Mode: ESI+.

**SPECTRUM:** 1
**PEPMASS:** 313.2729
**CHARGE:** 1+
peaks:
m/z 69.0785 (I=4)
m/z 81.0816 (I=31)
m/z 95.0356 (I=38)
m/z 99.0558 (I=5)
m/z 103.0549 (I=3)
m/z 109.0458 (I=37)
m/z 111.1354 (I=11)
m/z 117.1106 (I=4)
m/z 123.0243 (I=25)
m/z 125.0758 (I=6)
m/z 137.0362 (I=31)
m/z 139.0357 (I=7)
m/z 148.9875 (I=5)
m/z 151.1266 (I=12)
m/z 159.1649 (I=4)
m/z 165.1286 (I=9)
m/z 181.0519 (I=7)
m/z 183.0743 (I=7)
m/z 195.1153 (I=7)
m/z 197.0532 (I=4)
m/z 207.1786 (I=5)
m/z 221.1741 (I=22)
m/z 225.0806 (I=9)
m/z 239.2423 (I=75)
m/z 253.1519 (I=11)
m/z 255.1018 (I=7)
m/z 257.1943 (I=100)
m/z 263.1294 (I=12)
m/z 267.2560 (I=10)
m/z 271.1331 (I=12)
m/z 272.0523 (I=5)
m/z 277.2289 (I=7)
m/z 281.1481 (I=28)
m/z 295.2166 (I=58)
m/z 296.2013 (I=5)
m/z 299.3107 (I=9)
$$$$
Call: Best ion formula, uncertain: C19H37O3+. This scan alone may not settle the call. Some main peaks are unassigned, so the spectrum may be mixed. Retention 580 s.

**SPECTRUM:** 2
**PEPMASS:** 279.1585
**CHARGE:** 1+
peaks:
m/z 95.0855 (I=2)
m/z 109.1008 (I=3)
m/z 123.1166 (I=2)
m/z 129.9958 (I=1)
m/z 137.1320 (I=2)
m/z 149.0231 (I=100) C8H5O3+
m/z 160.9372 (I=1)
m/z 211.9126 (I=2)
m/z 219.0401 (I=1)
m/z 229.9232 (I=21)
m/z 239.9024 (I=3)
m/z 239.9220 (I=6)
m/z 249.9040 (I=2)
m/z 261.2224 (I=2)
m/z 273.3184 (I=1)
$$$$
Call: Likely formula C16H22O4 ([M+H]+, ion C16H23O4+). Likely class: Benzene and substituted derivatives. Retention 553 s.
Chance of each structure for C16H22O4 [M+H]+: Dibutyl phthalate, CCCCOC(=O)c1ccccc1C(=O)OCCCC (30%); Diisobutyl phthalate, CC(C)COC(=O)c1ccccc1C(=O)OCC(C)C (8%); MEHP, CCCCC(CC)COC(=O)c1ccccc1C(=O)O (5%); Octyl hydrogen phthalate, CCCCCCCCOC(=O)c1ccccc1C(=O)O (5%); other (52%)

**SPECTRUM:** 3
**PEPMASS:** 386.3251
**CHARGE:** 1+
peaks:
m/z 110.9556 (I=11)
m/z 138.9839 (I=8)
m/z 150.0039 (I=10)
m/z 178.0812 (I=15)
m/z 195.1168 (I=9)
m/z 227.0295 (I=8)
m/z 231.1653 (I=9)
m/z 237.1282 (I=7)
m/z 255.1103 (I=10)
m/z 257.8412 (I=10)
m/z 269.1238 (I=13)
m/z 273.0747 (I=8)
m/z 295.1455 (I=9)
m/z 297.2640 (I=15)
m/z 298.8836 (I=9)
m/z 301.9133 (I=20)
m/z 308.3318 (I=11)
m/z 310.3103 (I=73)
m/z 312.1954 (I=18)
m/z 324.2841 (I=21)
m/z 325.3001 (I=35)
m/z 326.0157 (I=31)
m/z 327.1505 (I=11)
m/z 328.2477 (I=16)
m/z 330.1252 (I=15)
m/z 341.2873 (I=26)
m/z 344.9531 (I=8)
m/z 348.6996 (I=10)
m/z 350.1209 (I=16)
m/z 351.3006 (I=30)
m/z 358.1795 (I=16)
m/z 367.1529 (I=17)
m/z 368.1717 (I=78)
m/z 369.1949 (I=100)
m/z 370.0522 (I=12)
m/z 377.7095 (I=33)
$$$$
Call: Best ion formula, uncertain: C22H44NO4+. Some main peaks are unassigned, so the spectrum may be mixed. Retention 590 s.

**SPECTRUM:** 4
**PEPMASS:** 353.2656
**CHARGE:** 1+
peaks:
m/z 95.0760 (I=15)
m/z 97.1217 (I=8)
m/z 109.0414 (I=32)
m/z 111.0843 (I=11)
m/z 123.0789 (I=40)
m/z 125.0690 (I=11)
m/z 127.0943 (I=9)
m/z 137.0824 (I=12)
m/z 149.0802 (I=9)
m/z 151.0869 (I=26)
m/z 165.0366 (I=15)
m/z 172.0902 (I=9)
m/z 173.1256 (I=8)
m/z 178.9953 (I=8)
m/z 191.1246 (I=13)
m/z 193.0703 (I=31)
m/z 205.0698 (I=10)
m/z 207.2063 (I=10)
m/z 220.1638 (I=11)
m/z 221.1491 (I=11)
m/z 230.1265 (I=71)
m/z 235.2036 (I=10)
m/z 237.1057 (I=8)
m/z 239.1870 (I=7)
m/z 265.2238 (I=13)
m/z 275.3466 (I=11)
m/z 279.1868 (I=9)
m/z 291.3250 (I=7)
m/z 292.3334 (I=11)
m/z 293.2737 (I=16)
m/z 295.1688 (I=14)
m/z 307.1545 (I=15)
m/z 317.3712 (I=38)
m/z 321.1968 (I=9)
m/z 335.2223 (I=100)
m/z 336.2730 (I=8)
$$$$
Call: By mass alone: 151.0869 C8H11N2O+, 137.0824 C6H9N4+. Formula: undetermined. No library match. Retention 575 s.

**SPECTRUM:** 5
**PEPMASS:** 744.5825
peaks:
m/z 97.1009 (I=7) C7H13+
m/z 99.1166 (I=1)
m/z 111.1167 (I=5) C8H15+
m/z 113.1323 (I=1)
m/z 117.0909 (I=13) C6H13O2+
m/z 125.1325 (I=2)
m/z 131.0704 (I=6) C6H11O3+
m/z 133.0859 (I=100) C6H13O3+
m/z 135.1014 (I=2)
m/z 161.1175 (I=2)
m/z 175.0962 (I=3)
m/z 177.1122 (I=35) C8H17O4+
m/z 184.0734 (I=8)
m/z 221.1384 (I=7) C10H21O5+
m/z 225.2577 (I=2)
m/z 265.1658 (I=2)
m/z 269.2837 (I=2)
m/z 309.1928 (I=1)
m/z 313.3102 (I=5) C20H41O2+
m/z 357.3378 (I=2)
m/z 371.2251 (I=1)
m/z 503.3091 (I=2)
m/z 561.4122 (I=7)
m/z 685.4020 (I=4)
m/z 727.5577 (I=2)
m/z 744.5881 (I=3) precursor
$$$$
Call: Tentatively CCCCCCCCCCCCCCCCOCCOCCOCCOCCOCCOCCOCCOCCOCCOCCOCCO or a related isomer (C38H78O12, [M+NH4]+). Retention 591 s.
Chance of each structure for C38H78O12 [M+NH4]+: CCCCCCCCCCCCCCCCOCCOCCOCCOCCOCCOCCOCCOCCOCCOCCOCCO (62%); other (38%)

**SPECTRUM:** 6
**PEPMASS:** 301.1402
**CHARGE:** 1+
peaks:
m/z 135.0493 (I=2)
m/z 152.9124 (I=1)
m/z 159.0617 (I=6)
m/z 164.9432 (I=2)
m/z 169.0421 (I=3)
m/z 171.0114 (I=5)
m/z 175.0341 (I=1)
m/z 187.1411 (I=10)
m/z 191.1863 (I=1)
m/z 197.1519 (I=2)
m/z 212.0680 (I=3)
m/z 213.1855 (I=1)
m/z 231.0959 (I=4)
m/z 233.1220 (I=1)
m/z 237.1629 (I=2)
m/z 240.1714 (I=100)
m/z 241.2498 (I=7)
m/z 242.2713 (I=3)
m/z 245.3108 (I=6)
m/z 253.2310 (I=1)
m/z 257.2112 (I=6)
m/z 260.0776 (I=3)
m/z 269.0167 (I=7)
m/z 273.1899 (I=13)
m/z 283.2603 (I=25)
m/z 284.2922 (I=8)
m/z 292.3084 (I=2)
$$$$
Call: Ion formula C16H22NaO4+; adduct and structure open. Another ion of the same compound would help confirm this. Some main peaks are unassigned, so the spectrum may be mixed. Retention 573 s.

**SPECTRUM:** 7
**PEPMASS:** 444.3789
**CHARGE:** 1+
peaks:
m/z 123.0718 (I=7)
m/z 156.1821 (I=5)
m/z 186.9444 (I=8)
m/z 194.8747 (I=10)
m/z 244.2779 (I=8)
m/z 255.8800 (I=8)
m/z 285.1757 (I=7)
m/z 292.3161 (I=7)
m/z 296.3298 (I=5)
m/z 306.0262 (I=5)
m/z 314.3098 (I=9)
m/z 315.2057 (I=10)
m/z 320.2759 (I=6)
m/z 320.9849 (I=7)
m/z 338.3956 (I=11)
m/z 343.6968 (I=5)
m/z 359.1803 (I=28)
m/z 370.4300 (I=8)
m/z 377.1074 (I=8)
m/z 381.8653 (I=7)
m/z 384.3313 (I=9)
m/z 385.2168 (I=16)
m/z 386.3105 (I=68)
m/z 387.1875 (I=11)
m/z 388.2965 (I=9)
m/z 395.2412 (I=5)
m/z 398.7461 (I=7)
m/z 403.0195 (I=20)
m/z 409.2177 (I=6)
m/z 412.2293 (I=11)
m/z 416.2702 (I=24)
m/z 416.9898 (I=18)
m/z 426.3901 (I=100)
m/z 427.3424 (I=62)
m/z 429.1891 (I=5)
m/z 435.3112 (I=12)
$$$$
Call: Likely siloxane background ion. This scan alone may not settle the call. Retention 585 s.

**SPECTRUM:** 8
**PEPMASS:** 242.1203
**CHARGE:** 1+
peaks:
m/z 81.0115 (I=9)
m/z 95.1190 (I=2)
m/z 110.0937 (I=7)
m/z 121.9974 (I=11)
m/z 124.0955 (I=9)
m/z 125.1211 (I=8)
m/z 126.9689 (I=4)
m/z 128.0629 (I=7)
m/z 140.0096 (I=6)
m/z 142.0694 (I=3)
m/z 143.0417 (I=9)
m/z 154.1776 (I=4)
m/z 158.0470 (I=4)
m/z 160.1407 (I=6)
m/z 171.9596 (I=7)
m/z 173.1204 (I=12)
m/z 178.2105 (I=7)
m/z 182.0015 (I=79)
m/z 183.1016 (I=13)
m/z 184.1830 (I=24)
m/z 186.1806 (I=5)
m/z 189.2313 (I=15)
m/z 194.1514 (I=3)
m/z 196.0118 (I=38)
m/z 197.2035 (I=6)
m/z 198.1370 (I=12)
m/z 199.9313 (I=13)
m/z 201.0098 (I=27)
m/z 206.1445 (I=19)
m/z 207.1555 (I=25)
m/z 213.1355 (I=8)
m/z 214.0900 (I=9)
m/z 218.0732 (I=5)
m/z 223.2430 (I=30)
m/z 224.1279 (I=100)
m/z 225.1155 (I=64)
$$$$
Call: Best ion formula, uncertain: C12H20NO2S+. This scan alone may not settle the call. Some main peaks are unassigned, so the spectrum may be mixed. Retention 578 s.

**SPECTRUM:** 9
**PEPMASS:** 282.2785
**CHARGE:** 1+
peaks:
m/z 95.0853 (I=8) C7H11+
m/z 97.0646 (I=3) C6H9O+
m/z 97.1010 (I=12) C7H13+
m/z 100.0755 (I=5) C5H10NO+
m/z 107.0854 (I=2) C8H11+
m/z 109.1011 (I=6) C8H13+
m/z 111.0803 (I=4) C7H11O+
m/z 111.1168 (I=9) C8H15+
m/z 114.0913 (I=9) C6H12NO+
m/z 121.1012 (I=6) C9H13+
m/z 123.1168 (I=4) C9H15+
m/z 125.0961 (I=4) C8H13O+
m/z 125.1324 (I=3) C9H17+
m/z 128.1069 (I=8) C7H14NO+
m/z 135.1169 (I=11) C10H15+
m/z 137.1325 (I=3) C10H17+
m/z 139.1118 (I=3) C9H15O+
m/z 142.1227 (I=6) C8H16NO+
m/z 149.1325 (I=8) C11H17+
m/z 151.1481 (I=3) C11H19+
m/z 153.1274 (I=3) C10H17O+
m/z 156.1384 (I=4) C9H18NO+
m/z 163.1481 (I=6)
m/z 165.1638 (I=2) C12H21+
m/z 167.1431 (I=3) C11H19O+
m/z 170.1539 (I=4) C10H20NO+
m/z 177.1638 (I=5)
m/z 184.1698 (I=3) C11H22NO+ loss of C7H14
m/z 191.1794 (I=4)
m/z 198.1854 (I=3) C12H24NO+ loss of C6H12
m/z 212.2009 (I=3) C13H26NO+ loss of C5H10
m/z 226.2166 (I=3) C14H28NO+ loss of C4H8
m/z 231.9222 (I=5)
m/z 247.2421 (I=31) C18H31+ loss of H2O + NH3
m/z 265.2525 (I=29) C18H33O+ loss of NH3
m/z 282.2791 (I=100) precursor
$$$$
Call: A weak lead: FA 18:1 amide, C18H35NO, [M+H]+. Retention 574 s.

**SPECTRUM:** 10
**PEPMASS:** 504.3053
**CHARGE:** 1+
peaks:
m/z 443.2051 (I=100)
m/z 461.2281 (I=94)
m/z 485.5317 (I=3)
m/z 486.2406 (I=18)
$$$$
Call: Best ion formula, uncertain: C23H48NNaO7P+. This scan alone may not settle the call. Some main peaks are unassigned, so the spectrum may be mixed. Retention 562 s.

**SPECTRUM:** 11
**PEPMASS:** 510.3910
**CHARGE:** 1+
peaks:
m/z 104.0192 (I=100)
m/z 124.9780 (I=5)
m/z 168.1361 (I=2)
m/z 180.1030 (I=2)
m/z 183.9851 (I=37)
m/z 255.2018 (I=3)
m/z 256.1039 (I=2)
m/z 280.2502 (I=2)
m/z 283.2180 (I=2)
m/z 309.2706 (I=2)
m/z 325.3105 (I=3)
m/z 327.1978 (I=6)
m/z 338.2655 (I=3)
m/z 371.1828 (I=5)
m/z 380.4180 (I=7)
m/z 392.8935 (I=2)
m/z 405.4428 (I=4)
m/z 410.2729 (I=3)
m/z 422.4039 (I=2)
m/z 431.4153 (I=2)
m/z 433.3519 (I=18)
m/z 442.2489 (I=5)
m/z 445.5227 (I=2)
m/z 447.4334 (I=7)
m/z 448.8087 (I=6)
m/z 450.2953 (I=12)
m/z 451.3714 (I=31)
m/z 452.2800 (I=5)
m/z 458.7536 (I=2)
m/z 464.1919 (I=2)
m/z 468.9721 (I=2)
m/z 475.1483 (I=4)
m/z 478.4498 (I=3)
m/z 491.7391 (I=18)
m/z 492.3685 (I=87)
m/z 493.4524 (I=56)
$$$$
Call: Best ion formula, uncertain: C26H57NO6P+. Some main peaks are unassigned, so the spectrum may be mixed. Retention 598 s.

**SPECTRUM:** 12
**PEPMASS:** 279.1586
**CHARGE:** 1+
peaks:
m/z 101.9094 (I=1)
m/z 149.0232 (I=100) C8H5O3+
m/z 151.9184 (I=1)
m/z 179.0338 (I=1)
m/z 182.9714 (I=1)
m/z 211.9116 (I=1)
m/z 227.9257 (I=1)
m/z 229.9236 (I=29)
m/z 238.8121 (I=1)
m/z 239.9019 (I=5)
m/z 239.9217 (I=12)
m/z 249.9037 (I=4)
m/z 256.2038 (I=1)
m/z 261.1716 (I=1)
$$$$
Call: Tentatively Dibutyl phthalate, CCCCOC(=O)c1ccccc1C(=O)OCCCC or a related isomer (C16H22O4, [M+H]+). Retention 581 s.
Chance of each structure for C16H22O4 [M+H]+: Dibutyl phthalate, CCCCOC(=O)c1ccccc1C(=O)OCCCC (35%); other (65%)

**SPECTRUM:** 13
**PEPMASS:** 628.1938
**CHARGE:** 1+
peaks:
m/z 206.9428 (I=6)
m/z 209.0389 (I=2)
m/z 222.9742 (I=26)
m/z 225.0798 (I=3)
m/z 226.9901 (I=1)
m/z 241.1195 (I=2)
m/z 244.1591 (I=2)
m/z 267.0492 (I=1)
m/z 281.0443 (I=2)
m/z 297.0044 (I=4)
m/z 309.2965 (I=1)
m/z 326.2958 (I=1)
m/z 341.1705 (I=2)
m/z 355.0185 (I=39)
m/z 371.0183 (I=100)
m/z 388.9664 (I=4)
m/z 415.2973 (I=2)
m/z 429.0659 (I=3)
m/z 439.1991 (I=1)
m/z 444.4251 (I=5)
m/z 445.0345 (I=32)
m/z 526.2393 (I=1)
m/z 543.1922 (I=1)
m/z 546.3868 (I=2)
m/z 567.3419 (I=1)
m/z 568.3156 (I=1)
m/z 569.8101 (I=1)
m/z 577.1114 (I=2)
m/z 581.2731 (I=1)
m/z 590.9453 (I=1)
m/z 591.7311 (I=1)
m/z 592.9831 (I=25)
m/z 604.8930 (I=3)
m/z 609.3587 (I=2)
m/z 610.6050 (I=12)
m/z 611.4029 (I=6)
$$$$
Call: Likely siloxane background ion. This scan alone may not settle the call. Retention 603 s.

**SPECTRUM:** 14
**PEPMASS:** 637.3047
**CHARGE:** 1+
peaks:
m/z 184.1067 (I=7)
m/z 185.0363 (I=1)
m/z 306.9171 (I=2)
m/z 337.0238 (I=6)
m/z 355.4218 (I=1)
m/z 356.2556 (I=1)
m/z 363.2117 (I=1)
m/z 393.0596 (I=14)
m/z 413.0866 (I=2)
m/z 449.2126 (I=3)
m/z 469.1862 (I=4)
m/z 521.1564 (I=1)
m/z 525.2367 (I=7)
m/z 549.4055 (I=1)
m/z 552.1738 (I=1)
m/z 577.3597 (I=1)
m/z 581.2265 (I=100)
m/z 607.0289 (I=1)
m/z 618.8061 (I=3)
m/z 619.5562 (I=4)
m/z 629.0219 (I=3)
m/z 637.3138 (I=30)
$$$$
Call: Best ion formula, uncertain: C33H51O8P2+. This scan alone may not settle the call. Some main peaks are unassigned, so the spectrum may be mixed. Retention 579 s.

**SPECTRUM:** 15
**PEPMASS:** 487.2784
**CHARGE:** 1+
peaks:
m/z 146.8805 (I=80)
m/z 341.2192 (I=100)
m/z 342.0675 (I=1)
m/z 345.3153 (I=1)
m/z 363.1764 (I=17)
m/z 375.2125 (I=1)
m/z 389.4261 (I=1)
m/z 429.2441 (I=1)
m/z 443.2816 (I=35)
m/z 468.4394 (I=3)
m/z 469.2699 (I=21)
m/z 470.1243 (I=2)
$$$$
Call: Best ion formula, uncertain: C23H45NaO7P+. This scan alone may not settle the call. Retention 549 s.

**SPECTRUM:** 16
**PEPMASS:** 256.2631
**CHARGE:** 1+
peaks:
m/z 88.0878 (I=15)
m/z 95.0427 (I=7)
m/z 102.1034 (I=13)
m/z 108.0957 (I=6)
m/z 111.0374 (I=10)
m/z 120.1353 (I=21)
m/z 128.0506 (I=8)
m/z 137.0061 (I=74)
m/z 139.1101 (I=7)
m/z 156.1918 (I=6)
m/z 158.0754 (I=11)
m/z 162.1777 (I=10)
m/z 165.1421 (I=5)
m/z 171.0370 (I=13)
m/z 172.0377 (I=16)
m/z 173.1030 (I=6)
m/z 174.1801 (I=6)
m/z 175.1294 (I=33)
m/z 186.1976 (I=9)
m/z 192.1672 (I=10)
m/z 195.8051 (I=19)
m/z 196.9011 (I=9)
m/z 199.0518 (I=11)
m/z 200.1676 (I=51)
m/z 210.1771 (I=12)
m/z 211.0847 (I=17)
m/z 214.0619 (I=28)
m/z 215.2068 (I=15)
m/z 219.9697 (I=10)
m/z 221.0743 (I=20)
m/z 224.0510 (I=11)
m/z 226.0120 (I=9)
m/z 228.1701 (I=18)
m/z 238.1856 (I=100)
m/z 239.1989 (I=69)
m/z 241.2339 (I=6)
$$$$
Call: Best ion formula, uncertain: C16H34NO+. Some main peaks are unassigned, so the spectrum may be mixed. Retention 556 s.

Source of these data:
Source: Homo sapiens
Acquired on: LTQ Velos ETD
Study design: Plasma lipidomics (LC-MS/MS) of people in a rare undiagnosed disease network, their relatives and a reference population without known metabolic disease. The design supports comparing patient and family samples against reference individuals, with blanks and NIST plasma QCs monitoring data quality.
Material: blood plasma
Method: LC-MS/MS lipidomics positive mode
Clinical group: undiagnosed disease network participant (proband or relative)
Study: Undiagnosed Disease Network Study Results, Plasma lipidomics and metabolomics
